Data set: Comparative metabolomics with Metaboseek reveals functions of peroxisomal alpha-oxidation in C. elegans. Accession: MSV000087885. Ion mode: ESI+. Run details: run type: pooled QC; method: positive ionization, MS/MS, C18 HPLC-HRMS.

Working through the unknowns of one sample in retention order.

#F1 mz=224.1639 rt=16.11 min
<p m="62.0605" h="100"/>(C2H8NO+) <p m="67.0546" h="10"/>(C5H7+) <p m="79.0544" h="10"/>(C6H7+) <p m="81.0700" h="6"/>(C6H9+) <p m="107.0853" h="7"/>(C8H11+) <p m="121.1008" h="11"/>(C9H13+) <p m="135.1165" h="20"/>(C10H15+ loss of C3H7NO2) <p m="145.1009" h="15"/>(C11H13+ loss of C2H9NO2) <p m="163.1114" h="28"/>(C11H15O+ loss of C2H7NO) <p m="224.1641" h="14"/>(C13H22NO2+ (precursor))
Tentatively the lipid NAE 11:3 (C13H21NO2, [M+H]+). Estimated probability 0.65.

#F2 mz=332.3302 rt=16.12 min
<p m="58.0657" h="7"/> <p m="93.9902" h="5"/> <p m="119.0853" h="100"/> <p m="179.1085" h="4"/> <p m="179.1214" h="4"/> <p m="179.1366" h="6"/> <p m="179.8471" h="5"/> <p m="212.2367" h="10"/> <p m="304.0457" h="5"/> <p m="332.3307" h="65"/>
Small ions: 119.0853 C9H11+. Ranked ion formulas (unconfirmed): C23H42N+, score 0.28.

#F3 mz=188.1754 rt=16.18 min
<p m="58.0656" h="9"/>(C3H8N+) <p m="72.0811" h="100"/>(C4H10N+) <p m="100.0756" h="61"/>(C5H10NO+ loss of C4H12N2) <p m="114.0913" h="14"/>(C6H12NO+ loss of C3H10N2) <p m="117.1020" h="10"/>(C5H13N2O+ loss of C4H9N) <p m="155.0914" h="6"/> <p m="171.1489" h="46"/>(C9H19N2O+ loss of NH3) <p m="179.1631" h="6"/> <p m="179.1714" h="7"/> <p m="188.1754" h="35"/>(C9H22N3O+ (precursor))
Likely N8-Acetylspermidine, CC(=O)NCCCCNCCCN or a close isomer (C9H21N3O, [M+H]+). Likely class: Carboximidic acids and derivatives. Estimated probability 0.71.
Chance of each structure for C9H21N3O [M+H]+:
N1-Acetylspermidine, CC(=O)NCCCNCCCCN 0.30
N8-Acetylspermidine, CC(=O)NCCCCNCCCN 0.06
something else 0.64

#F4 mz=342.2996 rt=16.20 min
<p m="62.0605" h="100"/>(C2H8NO+) <p m="67.0545" h="4"/>(C5H7+) <p m="69.0704" h="4"/>(C5H9+) <p m="81.0701" h="5"/>(C6H9+) <p m="83.0856" h="3"/> <p m="88.0396" h="10"/>(C3H6NO2+) <p m="95.0856" h="6"/>(C7H11+) <p m="179.1531" h="3"/> <p m="324.2889" h="32"/>(C20H38NO2+ loss of H2O) <p m="342.2995" h="28"/>(C20H40NO3+ (precursor))
Likely formula C20H39NO3 ([M+H]+, ion C20H40NO3+). Likely class: Organonitrogen compounds. Estimated probability 0.94.

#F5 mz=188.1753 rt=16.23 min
<p m="58.0657" h="11"/>(C3H8N+) <p m="72.0811" h="100"/>(C4H10N+) <p m="100.0756" h="85"/>(C5H10NO+ loss of C4H12N2) <p m="114.0910" h="22"/>(C6H12NO+ loss of C3H10N2) <p m="117.1021" h="10"/>(C5H13N2O+ loss of C4H9N) <p m="171.1490" h="55"/>(C9H19N2O+ loss of NH3) <p m="179.1308" h="8"/> <p m="179.1569" h="8"/> <p m="179.1652" h="9"/> <p m="188.1755" h="50"/>(C9H22N3O+ (precursor))
[M+H]+ of C9H21N3O; best candidate, uncertain: N1-Acetylspermidine, CC(=O)NCCCNCCCCN. Likely class: Carboximidic acids and derivatives. Estimated probability 0.51.
Chance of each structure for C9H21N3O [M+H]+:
N1-Acetylspermidine, CC(=O)NCCCNCCCCN 0.51
something else 0.49

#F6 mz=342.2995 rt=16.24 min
<p m="62.0605" h="100"/>(C2H8NO+) <p m="70.0291" h="4"/> <p m="81.0701" h="7"/>(C6H9+) <p m="83.0857" h="3"/> <p m="88.0394" h="10"/>(C3H6NO2+) <p m="95.0855" h="5"/>(C7H11+) <p m="100.0756" h="4"/>(C5H10NO+) <p m="109.1008" h="3"/> <p m="324.2890" h="30"/>(C20H38NO2+ loss of H2O) <p m="342.2993" h="26"/>(C20H40NO3+ (precursor))
Likely formula C20H39NO3 ([M+H]+, ion C20H40NO3+). Estimated probability 0.95.

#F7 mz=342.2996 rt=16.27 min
<p m="62.0605" h="100"/>(C2H8NO+) <p m="81.0700" h="6"/>(C6H9+) <p m="88.0393" h="9"/>(C3H6NO2+) <p m="95.0855" h="7"/>(C7H11+) <p m="100.0756" h="9"/>(C5H10NO+) <p m="109.1010" h="6"/>(C8H13+) <p m="179.1486" h="9"/> <p m="304.0436" h="7"/> <p m="324.2885" h="28"/>(C20H38NO2+ loss of H2O) <p m="342.2994" h="27"/>(C20H40NO3+ (precursor))
Likely formula C20H39NO3 ([M+H]+, ion C20H40NO3+). Likely class: Organonitrogen compounds. Estimated probability 0.92.

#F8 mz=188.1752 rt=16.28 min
<p m="58.0656" h="9"/>(C3H8N+) <p m="72.0811" h="100"/>(C4H10N+) <p m="100.0756" h="87"/>(C5H10NO+ loss of C4H12N2) <p m="114.0912" h="16"/>(C6H12NO+ loss of C3H10N2) <p m="117.1021" h="12"/>(C5H13N2O+ loss of C4H9N) <p m="131.1178" h="12"/>(C6H15N2O+ loss of C3H7N) <p m="171.1487" h="58"/>(C9H19N2O+ loss of NH3) <p m="179.1593" h="12"/> <p m="179.1672" h="8"/> <p m="188.1753" h="53"/>(C9H22N3O+ (precursor))
Likely N8-Acetylspermidine, CC(=O)NCCCCNCCCN or a close isomer (C9H21N3O, [M+H]+). Likely class: Carboximidic acids and derivatives. Estimated probability 0.70.
Chance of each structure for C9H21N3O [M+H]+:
N1-Acetylspermidine, CC(=O)NCCCNCCCCN 0.30
N8-Acetylspermidine, CC(=O)NCCCCNCCCN 0.06
something else 0.64

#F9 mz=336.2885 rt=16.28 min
<p m="58.0656" h="24"/>(C3H8N+) <p m="76.0759" h="100"/>(C3H10NO+) <p m="155.0826" h="7"/> <p m="172.1198" h="9"/> <p m="179.1513" h="9"/> <p m="179.1599" h="10"/> <p m="194.2039" h="7"/> <p m="223.9012" h="12"/> <p m="304.0465" h="19"/> <p m="336.2884" h="17"/>(C21H38NO2+ (precursor))
Tentative composition C21H38NO2+. Estimated probability 0.70.

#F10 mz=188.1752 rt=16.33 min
<p m="58.0657" h="11"/>(C3H8N+) <p m="72.0811" h="100"/>(C4H10N+) <p m="100.0755" h="62"/>(C5H10NO+ loss of C4H12N2) <p m="114.0912" h="19"/>(C6H12NO+ loss of C3H10N2) <p m="135.0891" h="7"/> <p m="171.1487" h="49"/>(C9H19N2O+ loss of NH3) <p m="179.1184" h="8"/> <p m="179.1542" h="8"/> <p m="179.1648" h="8"/> <p m="188.1752" h="50"/>(C9H22N3O+ (precursor))
[M+H]+ of C9H21N3O; best candidate, uncertain: N1-Acetylspermidine, CC(=O)NCCCNCCCCN. Likely class: Carboximidic acids and derivatives. Estimated probability 0.51.
Chance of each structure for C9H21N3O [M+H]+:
N1-Acetylspermidine, CC(=O)NCCCNCCCCN 0.51
something else 0.49

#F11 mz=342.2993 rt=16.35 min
<p m="62.0605" h="100"/>(C2H8NO+) <p m="67.0546" h="3"/> <p m="69.0702" h="4"/> <p m="81.0701" h="6"/>(C6H9+) <p m="83.0856" h="4"/> <p m="88.0393" h="10"/>(C3H6NO2+) <p m="95.0855" h="6"/>(C7H11+) <p m="109.1009" h="5"/>(C8H13+) <p m="324.2887" h="26"/>(C20H38NO2+ loss of H2O) <p m="342.2993" h="27"/>(C20H40NO3+ (precursor))
Likely formula C20H39NO3 ([M+H]+, ion C20H40NO3+). Likely class: Organonitrogen compounds. Estimated probability 0.95.

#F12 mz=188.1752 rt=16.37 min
<p m="58.0656" h="12"/>(C3H8N+) <p m="72.0811" h="100"/>(C4H10N+) <p m="100.0756" h="62"/>(C5H10NO+ loss of C4H12N2) <p m="114.0910" h="18"/>(C6H12NO+ loss of C3H10N2) <p m="117.1019" h="9"/>(C5H13N2O+ loss of C4H9N) <p m="171.1489" h="45"/>(C9H19N2O+ loss of NH3) <p m="179.1453" h="7"/> <p m="179.1535" h="10"/> <p m="179.1619" h="8"/> <p m="188.1754" h="42"/>(C9H22N3O+ (precursor))
[M+H]+ of C9H21N3O; best candidate, uncertain: N1-Acetylspermidine, CC(=O)NCCCNCCCCN. Likely class: Carboximidic acids and derivatives. Estimated probability 0.51.
Chance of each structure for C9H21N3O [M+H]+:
N1-Acetylspermidine, CC(=O)NCCCNCCCCN 0.51
something else 0.49

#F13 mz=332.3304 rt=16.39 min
<p m="58.0656" h="16"/>(C3H8N+) <p m="91.0543" h="31"/>(C7H7+) <p m="115.9787" h="2"/> <p m="179.1068" h="3"/> <p m="179.1501" h="3"/> <p m="179.1587" h="4"/> <p m="179.1683" h="3"/> <p m="240.2684" h="16"/>(C16H34N+ loss of C7H8) <p m="304.0426" h="4"/> <p m="332.3304" h="100"/>(C23H42N+ (precursor))
Tentatively Benzyl-dimethyl-tetradecylammonium, CCCCCCCCCCCCCC[N+](C)(C)Cc1ccccc1 or a related isomer (C23H42N, [M]+). This spectrum alone may not be enough to confirm it. Estimated probability 0.66.
Chance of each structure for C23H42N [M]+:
Benzyl-dimethyl-tetradecylammonium, CCCCCCCCCCCCCC[N+](C)(C)Cc1ccccc1 0.66
something else 0.34

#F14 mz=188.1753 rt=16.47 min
<p m="58.0657" h="9"/>(C3H8N+) <p m="72.0811" h="100"/>(C4H10N+) <p m="100.0757" h="74"/>(C5H10NO+ loss of C4H12N2) <p m="114.0914" h="16"/>(C6H12NO+ loss of C3H10N2) <p m="117.1021" h="10"/>(C5H13N2O+ loss of C4H9N) <p m="135.0953" h="7"/> <p m="171.1488" h="45"/>(C9H19N2O+ loss of NH3) <p m="179.1519" h="7"/> <p m="179.1605" h="10"/> <p m="188.1753" h="47"/>(C9H22N3O+ (precursor))
[M+H]+ of C9H21N3O; best candidate, uncertain: N1-Acetylspermidine, CC(=O)NCCCNCCCCN. Likely class: Carboximidic acids and derivatives. Estimated probability 0.51.
Chance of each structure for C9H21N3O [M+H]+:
N1-Acetylspermidine, CC(=O)NCCCNCCCCN 0.51
something else 0.49

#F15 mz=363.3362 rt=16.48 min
<p m="149.1072" h="28"/>(C9H13N2+) <p m="155.0701" h="6"/> <p m="179.1494" h="8"/> <p m="179.1580" h="6"/> <p m="224.9814" h="9"/> <p m="224.9927" h="6"/> <p m="304.0524" h="8"/> <p m="345.2894" h="18"/> <p m="345.3257" h="54"/>(C23H41N2+ loss of H2O) <p m="363.3362" h="100"/>(C23H43N2O+ (precursor))
Tentative composition C23H43N2O+. A better scan would help confirm this. Estimated probability 0.78.

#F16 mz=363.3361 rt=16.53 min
<p m="137.0490" h="4"/> <p m="149.1072" h="24"/>(C9H13N2+) <p m="179.1109" h="5"/> <p m="179.1253" h="5"/> <p m="179.1342" h="5"/> <p m="179.1684" h="4"/> <p m="342.9043" h="4"/> <p m="345.3254" h="61"/>(C23H41N2+ loss of H2O) <p m="360.1432" h="4"/> <p m="363.3361" h="100"/>(C23H43N2O+ (precursor))
Tentative composition C23H43N2O+. A better scan would help confirm this. Estimated probability 0.78.

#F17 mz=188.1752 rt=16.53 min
<p m="58.0656" h="12"/>(C3H8N+) <p m="72.0811" h="100"/>(C4H10N+) <p m="100.0756" h="80"/>(C5H10NO+ loss of C4H12N2) <p m="114.0911" h="16"/>(C6H12NO+ loss of C3H10N2) <p m="117.1021" h="9"/>(C5H13N2O+ loss of C4H9N) <p m="171.1489" h="50"/>(C9H19N2O+ loss of NH3) <p m="179.1302" h="6"/> <p m="179.1448" h="7"/> <p m="179.1530" h="7"/> <p m="188.1754" h="42"/>(C9H22N3O+ (precursor))
[M+H]+ of C9H21N3O; best candidate, uncertain: N1-Acetylspermidine, CC(=O)NCCCNCCCCN. Likely class: Carboximidic acids and derivatives. Estimated probability 0.52.
Chance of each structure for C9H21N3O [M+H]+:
N1-Acetylspermidine, CC(=O)NCCCNCCCCN 0.52
something else 0.48

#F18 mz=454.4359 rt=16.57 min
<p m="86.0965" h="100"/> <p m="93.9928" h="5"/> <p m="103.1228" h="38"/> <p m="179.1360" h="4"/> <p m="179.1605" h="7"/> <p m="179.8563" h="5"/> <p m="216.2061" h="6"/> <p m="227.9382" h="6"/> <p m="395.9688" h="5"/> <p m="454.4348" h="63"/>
Small ions: 103.1228 C5H15N2+, 86.0965 C5H12N+. Ranked ion formulas (unconfirmed): C27H56N3O2+, score 0.16.

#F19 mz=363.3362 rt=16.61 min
<p m="123.9336" h="6"/> <p m="123.9568" h="7"/> <p m="149.1070" h="46"/>(C9H13N2+) <p m="179.1696" h="8"/> <p m="179.1787" h="10"/>(C13H23+) <p m="179.8433" h="7"/> <p m="189.0294" h="6"/> <p m="304.0458" h="8"/> <p m="345.3256" h="68"/>(C23H41N2+ loss of H2O) <p m="363.3358" h="100"/>(C23H43N2O+ (precursor))
Tentative composition C23H43N2O+. Estimated probability 0.79.

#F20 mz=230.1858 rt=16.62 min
<p m="68.9192" h="5"/> <p m="74.9186" h="3"/> <p m="75.9827" h="5"/> <p m="93.9797" h="4"/> <p m="93.9831" h="4"/> <p m="100.0756" h="100"/>(C5H10NO+) <p m="114.0910" h="10"/>(C6H12NO+) <p m="165.0809" h="4"/> <p m="179.8427" h="4"/> <p m="230.1861" h="39"/>(C11H24N3O2+ (precursor))
Likely formula C11H23N3O2 ([M+H]+, ion C11H24N3O2+). Estimated probability 0.74.

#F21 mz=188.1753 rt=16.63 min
<p m="58.0656" h="8"/>(C3H8N+) <p m="72.0811" h="100"/>(C4H10N+) <p m="100.0757" h="73"/>(C5H10NO+ loss of C4H12N2) <p m="100.0792" h="10"/> <p m="114.0913" h="20"/>(C6H12NO+ loss of C3H10N2) <p m="171.1488" h="56"/>(C9H19N2O+ loss of NH3) <p m="179.1137" h="10"/> <p m="179.1269" h="8"/> <p m="179.1734" h="7"/> <p m="188.1754" h="54"/>(C9H22N3O+ (precursor))
Likely N8-Acetylspermidine, CC(=O)NCCCCNCCCN or a close isomer (C9H21N3O, [M+H]+). Likely class: Carboximidic acids and derivatives. Estimated probability 0.70.
Chance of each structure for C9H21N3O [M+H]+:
N1-Acetylspermidine, CC(=O)NCCCNCCCCN 0.30
N8-Acetylspermidine, CC(=O)NCCCCNCCCN 0.06
something else 0.64

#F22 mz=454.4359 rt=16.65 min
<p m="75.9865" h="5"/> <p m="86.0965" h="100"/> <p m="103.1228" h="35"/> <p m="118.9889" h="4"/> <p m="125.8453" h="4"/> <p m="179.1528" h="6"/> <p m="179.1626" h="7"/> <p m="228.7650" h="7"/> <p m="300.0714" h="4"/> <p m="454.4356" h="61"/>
Small ions: 103.1228 C5H15N2+, 86.0965 C5H12N+. Ranked ion formulas (unconfirmed): C27H56N3O2+, score 0.19.

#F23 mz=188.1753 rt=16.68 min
<p m="58.0657" h="14"/>(C3H8N+) <p m="72.0811" h="100"/>(C4H10N+) <p m="100.0756" h="74"/>(C5H10NO+ loss of C4H12N2) <p m="114.0911" h="16"/>(C6H12NO+ loss of C3H10N2) <p m="117.1022" h="11"/>(C5H13N2O+ loss of C4H9N) <p m="135.0861" h="6"/> <p m="171.1487" h="55"/>(C9H19N2O+ loss of NH3) <p m="179.1592" h="6"/> <p m="179.1678" h="10"/> <p m="188.1755" h="39"/>(C9H22N3O+ (precursor))
Likely N8-Acetylspermidine, CC(=O)NCCCCNCCCN or a close isomer (C9H21N3O, [M+H]+). Likely class: Carboximidic acids and derivatives. Estimated probability 0.71.
Chance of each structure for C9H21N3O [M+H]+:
N1-Acetylspermidine, CC(=O)NCCCNCCCCN 0.30
N8-Acetylspermidine, CC(=O)NCCCCNCCCN 0.06
something else 0.64

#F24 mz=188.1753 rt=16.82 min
<p m="58.0656" h="16"/>(C3H8N+) <p m="72.0811" h="100"/>(C4H10N+) <p m="100.0757" h="71"/>(C5H10NO+ loss of C4H12N2) <p m="112.1117" h="9"/>(C7H14N+ loss of C2H8N2O) <p m="114.0911" h="20"/>(C6H12NO+ loss of C3H10N2) <p m="117.1020" h="10"/>(C5H13N2O+ loss of C4H9N) <p m="171.1487" h="63"/>(C9H19N2O+ loss of NH3) <p m="179.1554" h="8"/> <p m="179.1640" h="9"/> <p m="188.1754" h="43"/>(C9H22N3O+ (precursor))
Likely N8-Acetylspermidine, CC(=O)NCCCCNCCCN or a close isomer (C9H21N3O, [M+H]+). Likely class: Carboximidic acids and derivatives. Estimated probability 0.72.
Chance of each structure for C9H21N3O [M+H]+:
N1-Acetylspermidine, CC(=O)NCCCNCCCCN 0.30
N8-Acetylspermidine, CC(=O)NCCCCNCCCN 0.06
something else 0.64

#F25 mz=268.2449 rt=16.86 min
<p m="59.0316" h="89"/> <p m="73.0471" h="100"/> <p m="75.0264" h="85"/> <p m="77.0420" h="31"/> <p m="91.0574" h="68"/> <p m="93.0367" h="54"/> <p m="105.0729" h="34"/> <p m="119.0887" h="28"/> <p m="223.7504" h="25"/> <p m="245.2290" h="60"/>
No confident match or formula.

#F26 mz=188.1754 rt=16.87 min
<p m="58.0656" h="8"/>(C3H8N+) <p m="72.0811" h="100"/>(C4H10N+) <p m="94.0208" h="6"/> <p m="100.0756" h="57"/>(C5H10NO+ loss of C4H12N2) <p m="114.0909" h="16"/>(C6H12NO+ loss of C3H10N2) <p m="117.1017" h="7"/>(C5H13N2O+ loss of C4H9N) <p m="171.1489" h="44"/>(C9H19N2O+ loss of NH3) <p m="179.1571" h="10"/> <p m="179.1660" h="9"/> <p m="188.1754" h="34"/>(C9H22N3O+ (precursor))
[M+H]+ of C9H21N3O; best candidate, uncertain: N1-Acetylspermidine, CC(=O)NCCCNCCCCN. Estimated probability 0.51.
Chance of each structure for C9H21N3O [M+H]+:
N1-Acetylspermidine, CC(=O)NCCCNCCCCN 0.51
something else 0.49

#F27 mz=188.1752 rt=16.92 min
<p m="58.0657" h="5"/>(C3H8N+) <p m="72.0811" h="100"/>(C4H10N+) <p m="100.0756" h="66"/>(C5H10NO+ loss of C4H12N2) <p m="114.0910" h="14"/>(C6H12NO+ loss of C3H10N2) <p m="123.8806" h="5"/> <p m="169.2140" h="5"/> <p m="171.1490" h="33"/>(C9H19N2O+ loss of NH3) <p m="179.1532" h="8"/> <p m="179.1625" h="5"/> <p m="188.1753" h="36"/>(C9H22N3O+ (precursor))
Likely N8-Acetylspermidine, CC(=O)NCCCCNCCCN or a close isomer (C9H21N3O, [M+H]+). Likely class: Carboximidic acids and derivatives. Estimated probability 0.71.
Chance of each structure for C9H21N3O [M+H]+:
N1-Acetylspermidine, CC(=O)NCCCNCCCCN 0.30
N8-Acetylspermidine, CC(=O)NCCCCNCCCN 0.06
something else 0.64

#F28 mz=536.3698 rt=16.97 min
<p m="86.0967" h="10"/>(C5H12N+) <p m="155.0672" h="5"/> <p m="179.1205" h="6"/> <p m="179.1284" h="5"/> <p m="179.1541" h="6"/> <p m="184.0730" h="100"/>(C5H15NO4P+) <p m="223.8376" h="8"/> <p m="223.8502" h="9"/> <p m="304.0479" h="13"/> <p m="536.3697" h="21"/>(C27H55NO7P+ (precursor))
Tentatively the lipid LPC 19:1 (C27H54NO7P, [M+H]+). Estimated probability 0.51.

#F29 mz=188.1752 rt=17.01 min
<p m="58.0656" h="18"/>(C3H8N+) <p m="72.0811" h="100"/>(C4H10N+) <p m="100.0757" h="69"/>(C5H10NO+ loss of C4H12N2) <p m="114.0911" h="22"/>(C6H12NO+ loss of C3H10N2) <p m="131.1173" h="8"/>(C6H15N2O+ loss of C3H7N) <p m="171.1489" h="47"/>(C9H19N2O+ loss of NH3) <p m="179.1197" h="6"/> <p m="179.1474" h="10"/> <p m="179.1557" h="8"/> <p m="188.1753" h="47"/>(C9H22N3O+ (precursor))
Likely N8-Acetylspermidine, CC(=O)NCCCCNCCCN or a close isomer (C9H21N3O, [M+H]+). Likely class: Carboximidic acids and derivatives. Estimated probability 0.70.
Chance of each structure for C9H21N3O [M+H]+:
N1-Acetylspermidine, CC(=O)NCCCNCCCCN 0.30
N8-Acetylspermidine, CC(=O)NCCCCNCCCN 0.06
something else 0.64

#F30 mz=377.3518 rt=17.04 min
<p m="89.0595" h="5"/> <p m="93.9292" h="5"/> <p m="93.9776" h="6"/> <p m="135.0729" h="5"/> <p m="149.1070" h="29"/>(C9H13N2+) <p m="155.0588" h="6"/> <p m="179.8333" h="6"/> <p m="301.3197" h="5"/> <p m="359.3416" h="58"/>(C24H43N2+ loss of H2O) <p m="377.3518" h="100"/>(C24H45N2O+ (precursor))
Tentative composition C24H45N2O+. Estimated probability 0.73.
